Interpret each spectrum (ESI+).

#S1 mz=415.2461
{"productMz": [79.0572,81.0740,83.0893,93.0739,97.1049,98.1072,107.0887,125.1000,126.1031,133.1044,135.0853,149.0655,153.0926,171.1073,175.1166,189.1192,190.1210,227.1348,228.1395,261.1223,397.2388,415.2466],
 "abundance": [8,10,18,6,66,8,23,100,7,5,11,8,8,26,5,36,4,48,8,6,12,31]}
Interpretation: Best ion formula, uncertain: C23H36NaO5+. This ion alone may not settle the call. Much of the strong signal is not assigned to this ion. Retention 4.9 min.

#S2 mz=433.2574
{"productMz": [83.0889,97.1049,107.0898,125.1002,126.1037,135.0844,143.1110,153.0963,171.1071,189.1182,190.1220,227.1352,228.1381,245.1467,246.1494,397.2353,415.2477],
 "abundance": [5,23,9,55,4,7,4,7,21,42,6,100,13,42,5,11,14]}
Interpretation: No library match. No formula scored well. Losses from the precursor: H2O to 415.2477, 2 H2O to 397.2353. Retention 4.9 min.

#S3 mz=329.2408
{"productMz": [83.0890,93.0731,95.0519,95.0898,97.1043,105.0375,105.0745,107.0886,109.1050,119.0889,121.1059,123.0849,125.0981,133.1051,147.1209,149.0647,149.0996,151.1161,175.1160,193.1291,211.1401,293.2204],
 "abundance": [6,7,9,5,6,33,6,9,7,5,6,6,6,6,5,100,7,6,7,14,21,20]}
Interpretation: Best ion formula, uncertain: C17H33N2O4+. This spectrum alone may not be enough to confirm it. Much of the strong signal is not assigned to this ion. Retention 5.0 min.

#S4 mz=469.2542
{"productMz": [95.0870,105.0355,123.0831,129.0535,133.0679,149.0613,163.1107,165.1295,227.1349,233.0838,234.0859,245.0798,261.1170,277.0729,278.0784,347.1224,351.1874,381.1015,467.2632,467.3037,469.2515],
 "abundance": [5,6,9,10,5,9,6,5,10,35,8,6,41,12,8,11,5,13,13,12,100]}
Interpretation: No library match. No formula scored well. Small ions: 165.1295 C11H17O+, 95.0870 C7H11+. Retention 5.1 min.

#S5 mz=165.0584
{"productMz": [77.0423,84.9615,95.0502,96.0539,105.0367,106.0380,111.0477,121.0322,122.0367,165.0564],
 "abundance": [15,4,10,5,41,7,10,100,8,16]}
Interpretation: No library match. Tentative formulas, best first: C6H13O3S+, score 0.60. If right, neutral C6H12O3S, [M+H]+. Under C6H13O3S+: peaks explained: 121.0322 C4H9O2S+, 105.0367 C4H9OS+, 95.0502 C6H7O+, 77.0423 C3H9S+. Losses from the precursor: C2H4O2 to 105.0367. Retention 5.1 min.

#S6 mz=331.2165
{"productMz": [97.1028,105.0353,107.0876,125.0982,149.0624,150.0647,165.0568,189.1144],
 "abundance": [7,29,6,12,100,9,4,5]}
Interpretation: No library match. No formula scored well. Small ions: 125.0982 C8H13O+, 107.0876 C8H11+, 97.1028 C7H13+. Retention 5.3 min.

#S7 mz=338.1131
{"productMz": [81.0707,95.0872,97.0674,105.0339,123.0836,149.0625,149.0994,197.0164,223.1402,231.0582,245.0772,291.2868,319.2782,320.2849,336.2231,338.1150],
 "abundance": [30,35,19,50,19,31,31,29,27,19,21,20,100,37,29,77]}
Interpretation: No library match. No formula scored well. Small ions: 95.0872 C7H11+, 81.0707 C6H9+. Retention 5.3 min.

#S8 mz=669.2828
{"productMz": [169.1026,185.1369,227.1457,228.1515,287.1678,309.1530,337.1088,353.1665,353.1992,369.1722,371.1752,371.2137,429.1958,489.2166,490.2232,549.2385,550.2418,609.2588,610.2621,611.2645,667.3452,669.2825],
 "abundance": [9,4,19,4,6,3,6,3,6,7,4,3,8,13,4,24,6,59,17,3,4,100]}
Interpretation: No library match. No formula scored well. Losses from the precursor: C2H4O2 to 609.2588, C6H12O6 to 489.2166. Retention 5.3 min.

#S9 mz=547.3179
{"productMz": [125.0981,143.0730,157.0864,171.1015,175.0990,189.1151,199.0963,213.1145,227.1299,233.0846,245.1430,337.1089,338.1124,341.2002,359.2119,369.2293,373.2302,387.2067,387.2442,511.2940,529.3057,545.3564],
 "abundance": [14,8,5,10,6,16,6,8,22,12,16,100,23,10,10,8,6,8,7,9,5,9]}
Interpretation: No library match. Tentative formulas, best first: C33H43N2O5+, score 0.20. Small ions: 125.0981 C8H13O+. Retention 5.3 min.

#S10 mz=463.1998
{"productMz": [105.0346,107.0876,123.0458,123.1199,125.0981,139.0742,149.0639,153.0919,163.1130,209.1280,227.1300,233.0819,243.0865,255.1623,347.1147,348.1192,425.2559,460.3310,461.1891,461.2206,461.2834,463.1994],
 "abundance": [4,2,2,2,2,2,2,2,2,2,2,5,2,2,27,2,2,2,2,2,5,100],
 "ann": ["C7H5O+","C8H11+","C7H7O2+","","C8H13O+","","","C9H13O2+","C11H15O+","","C12H19O4+","C13H13O4+","","C14H23O4+","C16H20NaO7+","","","","","","","precursor"]}
Interpretation: C22H32NaO9+; most likely C22H32O9 as [M+Na]+. No structure assigned. A better scan would help confirm this. Retention 5.4 min.

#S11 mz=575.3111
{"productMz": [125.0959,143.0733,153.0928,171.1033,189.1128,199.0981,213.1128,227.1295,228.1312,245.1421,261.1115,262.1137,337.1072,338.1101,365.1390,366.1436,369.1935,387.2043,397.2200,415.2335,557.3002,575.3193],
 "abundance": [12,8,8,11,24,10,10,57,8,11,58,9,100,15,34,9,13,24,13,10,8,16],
 "ann": ["C8H13O+","","C9H13O2+","C9H15O3+","C9H17O4+","C10H15O4+","C11H17O4+","C12H19O4+","","","C15H17O4+","","","","","","C19H29O7+","C19H31O8+","C21H33O7+","C21H35O8+","C28H45O11+ loss of H2O",""]}
Interpretation: Best ion formula, uncertain: C28H47O12+. A better scan would help confirm this. Retention 5.5 min.

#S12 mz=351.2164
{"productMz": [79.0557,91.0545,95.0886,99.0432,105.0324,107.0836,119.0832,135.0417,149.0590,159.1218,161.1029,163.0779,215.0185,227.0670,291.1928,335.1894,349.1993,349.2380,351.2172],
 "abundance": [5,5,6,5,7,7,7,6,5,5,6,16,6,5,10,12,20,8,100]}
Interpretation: Best ion formula, uncertain: C20H31O5+. Retention 5.5 min.

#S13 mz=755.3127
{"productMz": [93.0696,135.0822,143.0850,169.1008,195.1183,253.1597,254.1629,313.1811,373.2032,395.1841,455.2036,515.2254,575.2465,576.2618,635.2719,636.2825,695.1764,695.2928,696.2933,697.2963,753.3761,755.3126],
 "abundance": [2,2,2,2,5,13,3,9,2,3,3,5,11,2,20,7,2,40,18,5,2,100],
 "ann": ["C7H9+","C9H11O+","","","C15H15+","","","","","","C24H32NaO7+","C26H36NaO9+","C28H40NaO11+","","","","","","","","","precursor"]}
Interpretation: Best ion formula, uncertain: C34H52NaO17+. Retention 5.5 min.

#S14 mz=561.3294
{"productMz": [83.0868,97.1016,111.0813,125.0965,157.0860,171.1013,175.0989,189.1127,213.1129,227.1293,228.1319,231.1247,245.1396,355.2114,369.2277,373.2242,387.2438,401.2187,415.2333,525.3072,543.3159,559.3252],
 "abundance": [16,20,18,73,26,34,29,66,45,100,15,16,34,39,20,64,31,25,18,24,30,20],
 "ann": ["C6H11+","C7H13+","C7H11O+","C8H13O+","C8H13O3+","C9H15O3+","C8H15O4+","C9H17O4+","C11H17O4+","C12H19O4+","","C11H19O5+","C12H21O5+","C19H31O6+","C20H33O6+","C19H33O7+","","C20H33O8+","C21H35O8+","C28H45O9+ loss of 2 H2O","C28H47O10+ loss of H2O",""]}
Interpretation: Best ion formula, uncertain: C28H49O11+. Retention 5.5 min.

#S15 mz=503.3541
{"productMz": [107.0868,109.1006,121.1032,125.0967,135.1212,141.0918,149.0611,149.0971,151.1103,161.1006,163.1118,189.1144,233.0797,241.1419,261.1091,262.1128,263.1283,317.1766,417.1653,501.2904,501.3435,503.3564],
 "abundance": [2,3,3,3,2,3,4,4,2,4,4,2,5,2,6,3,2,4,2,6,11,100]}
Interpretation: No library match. No formula scored well. Small ions: 121.1032 C9H13+, 107.0868 C8H11+. Retention 5.6 min.

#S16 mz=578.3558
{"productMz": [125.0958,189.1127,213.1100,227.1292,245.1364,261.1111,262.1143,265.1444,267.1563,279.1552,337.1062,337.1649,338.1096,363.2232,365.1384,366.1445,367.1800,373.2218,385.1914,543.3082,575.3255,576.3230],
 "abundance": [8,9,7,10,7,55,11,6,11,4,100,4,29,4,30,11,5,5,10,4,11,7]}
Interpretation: Best ion formula, uncertain: C28H52NO11+. Much of the strong signal is not assigned to this ion. Retention 5.6 min.

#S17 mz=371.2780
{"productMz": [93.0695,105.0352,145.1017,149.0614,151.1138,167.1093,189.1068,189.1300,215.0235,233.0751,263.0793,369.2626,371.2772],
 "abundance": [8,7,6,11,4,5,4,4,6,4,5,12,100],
 "ann": ["C7H9+","C7H5O+","C11H13+","C9H9O2+","C10H15O+","","","C13H17O+","","","","","precursor"]}
Interpretation: Best ion formula, uncertain: C21H39O5+. A better scan would help confirm this. Retention 5.6 min.

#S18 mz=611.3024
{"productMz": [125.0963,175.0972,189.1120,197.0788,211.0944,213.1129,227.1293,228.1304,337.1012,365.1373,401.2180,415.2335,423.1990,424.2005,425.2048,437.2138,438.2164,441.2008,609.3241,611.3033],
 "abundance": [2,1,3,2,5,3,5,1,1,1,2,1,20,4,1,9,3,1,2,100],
 "ann": ["C8H13O+","C8H15O4+","C9H17O4+","C8H14NaO4+","","C11H17O4+","C12H19O4+","","","","","","","","","","","C18H33O12+","","precursor"]}
Interpretation: Best ion formula, uncertain: C29H48NaO12+. Retention 5.6 min.

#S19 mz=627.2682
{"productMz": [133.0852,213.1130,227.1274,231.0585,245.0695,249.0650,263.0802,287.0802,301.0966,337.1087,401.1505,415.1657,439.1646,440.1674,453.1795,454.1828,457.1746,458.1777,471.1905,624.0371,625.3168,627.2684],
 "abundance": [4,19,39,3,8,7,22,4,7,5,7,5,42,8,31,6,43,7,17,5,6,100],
 "ann": ["","C11H17O4+","C12H19O4+","","C16H9N2O+","C15H9N2O2+","C16H11N2O2+","C18H11N2O2+","C19H13N2O2+","C20H17O5+","","","C27H23N2O4+","","C28H25N2O4+","","C27H25N2O5+","","C28H27N2O5+","","","precursor"]}
Interpretation: Best ion formula, uncertain: C36H39N2O8+. This ion alone may not settle the call. Retention 5.6 min.

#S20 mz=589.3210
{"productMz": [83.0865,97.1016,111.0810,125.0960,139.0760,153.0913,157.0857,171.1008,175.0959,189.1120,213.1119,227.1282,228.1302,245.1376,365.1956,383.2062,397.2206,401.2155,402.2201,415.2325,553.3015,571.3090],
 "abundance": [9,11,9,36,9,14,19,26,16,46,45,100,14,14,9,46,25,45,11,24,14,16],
 "ann": ["C6H11+","C7H13+","C7H11O+","C8H13O+","C8H11O2+","C9H13O2+","C8H13O3+","C9H15O3+","C8H15O4+","C9H17O4+","C11H17O4+","C12H19O4+","","C12H21O5+","C20H29O6+","C20H31O7+","C21H33O7+","C20H33O8+","","C21H35O8+","C29H45O10+ loss of 2 H2O","C29H47O11+ loss of H2O"]}
Interpretation: Best ion formula, uncertain: C29H49O12+. Retention 5.7 min.

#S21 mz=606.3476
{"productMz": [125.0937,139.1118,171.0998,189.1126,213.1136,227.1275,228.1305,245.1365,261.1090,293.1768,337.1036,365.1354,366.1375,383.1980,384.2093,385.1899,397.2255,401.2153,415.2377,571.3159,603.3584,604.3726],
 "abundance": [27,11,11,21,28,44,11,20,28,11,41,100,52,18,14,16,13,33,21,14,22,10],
 "ann": ["","C9H15O+","","C9H17O4+","C11H17O4+","C12H19O4+","","C12H21O5+","","C17H25O4+","","","C14H24NO10+","","","C19H29O8+","C21H33O7+","C20H33O8+","C21H35O8+","C29H47O11+ loss of H2O + NH3","",""]}
Interpretation: Ion formula C29H52NO12+; adduct and structure open. Likely class: Glycerolipids. A better scan would help confirm this. Retention 5.7 min.

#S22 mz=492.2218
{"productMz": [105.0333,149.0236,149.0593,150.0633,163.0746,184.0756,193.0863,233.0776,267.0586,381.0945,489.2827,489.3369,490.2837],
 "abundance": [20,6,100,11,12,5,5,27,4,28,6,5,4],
 "ann": ["C7H5O+","C8H5O3+","C9H9O2+","","C10H11O2+","C12H10NO+","C11H13O3+","","","","","",""]}
Interpretation: C25H34NO9+; most likely C25H30O9 as [M+NH4]+. No structure assigned. Likely class: Benzene and substituted derivatives. This ion alone may not settle the call. Retention 5.7 min.

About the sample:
Organism: Homo sapiens
MS platform: maXis
Preparation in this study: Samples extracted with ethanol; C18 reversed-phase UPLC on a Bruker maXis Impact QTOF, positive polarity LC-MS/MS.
Method: C18 RP-UPLC maXis Impact positive mode
Material: oral cavity swab
Clinical group: healthy late preterm infant
Accession: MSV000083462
